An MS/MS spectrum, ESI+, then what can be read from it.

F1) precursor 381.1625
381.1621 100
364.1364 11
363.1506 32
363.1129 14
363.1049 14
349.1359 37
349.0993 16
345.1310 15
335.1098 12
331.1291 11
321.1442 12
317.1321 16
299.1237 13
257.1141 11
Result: Ion formula probably C18H25N2O7+. This ion alone may not settle the call. Observed at 195 s.
Peaks:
- 381.1621 = C18H25N2O7+ precursor
- 363.1506 = C18H23N2O6+ (H2O lost)
- 349.1359 = C17H21N2O6+ (CH4O lost)
- 335.1098 = C17H19O7+ (CH6N2 lost)
- 257.1141 = C16H17O3+ (C2H8N2O4 lost)

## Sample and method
Listed for the study as a whole: Synechococcus, environmental samples
Acquired on: Orbitrap Fusion
Preparation in this study: Solid-phase extraction (PPL) of marine DOM; LC-MS/MS in positive mode on an Orbitrap Fusion.
Method: positive mode MS2, Orbitrap Fusion
Material: algal extract diluted in marine DOM
Study: DOM Interlab-LCMS 2021 - lab20
MassIVE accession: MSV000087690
